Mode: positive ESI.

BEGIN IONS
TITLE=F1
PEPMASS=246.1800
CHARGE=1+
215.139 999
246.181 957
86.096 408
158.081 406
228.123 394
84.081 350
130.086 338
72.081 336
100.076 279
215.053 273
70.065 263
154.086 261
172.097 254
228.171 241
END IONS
Tentative formulas, best first: C11H24N3O3+ 0.65. If right, neutral C11H23N3O3, [M+H]+. Under C11H24N3O3+: assigned ions: 228.171 C11H22N3O2+, 215.139 C10H19N2O3+, 172.097 C8H14NO3+, 158.081 C7H12NO3+, 154.086 C8H12NO2+, 130.086 C6H12NO2+, 100.076 C5H10NO+, 86.096 C5H12N+, 84.081 C5H10N+, 72.081 C4H10N+, 70.065 C4H8N+. Losses from the precursor: CH5N to 215.139. Retention time: 16 s.

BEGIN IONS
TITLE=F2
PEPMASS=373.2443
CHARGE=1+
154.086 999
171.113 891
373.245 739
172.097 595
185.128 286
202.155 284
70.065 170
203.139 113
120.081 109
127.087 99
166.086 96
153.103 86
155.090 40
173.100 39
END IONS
Best ion formula, uncertain: C17H33N4O5+. Estimated probability 0.87. Retention time: 29 s.
Annotated peaks: 373.245 = C17H33N4O5+ (precursor); 203.139 = C9H19N2O3+; 202.155 = C9H20N3O2+; 185.128 = C9H17N2O2+; 172.097 = C8H14NO3+; 171.113 = C8H15N2O2+; 166.086 = C9H12NO2+; 154.086 = C8H12NO2+; 153.103 = C8H13N2O+; 127.087 = C6H11N2O+; 120.081 = C8H10N+; 70.065 = C4H8N+

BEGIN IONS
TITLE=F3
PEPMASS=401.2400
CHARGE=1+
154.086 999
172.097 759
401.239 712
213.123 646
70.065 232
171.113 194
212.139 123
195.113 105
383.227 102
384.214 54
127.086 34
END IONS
Best ion formula, uncertain: C18H33N4O6+. Estimated probability 0.61. Retention time: 35 s.
Annotated peaks: 401.239 = C18H33N4O6+ (precursor); 384.214 = C18H30N3O6+ (loss of NH3); 383.227 = C18H31N4O5+ (loss of H2O); 213.123 = C10H17N2O3+; 212.139 = C10H18N3O2+; 195.113 = C10H15N2O2+; 172.097 = C8H14NO3+; 171.113 = C8H15N2O2+; 154.086 = C8H12NO2+; 70.065 = C4H8N+

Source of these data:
Species: Homo sapiens
Acquired on: Q Exactive
Preparation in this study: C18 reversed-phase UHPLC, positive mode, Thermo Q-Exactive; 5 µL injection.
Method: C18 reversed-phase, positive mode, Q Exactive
Time: 10:00
Data set: SEED - - part 1 Jan 2018
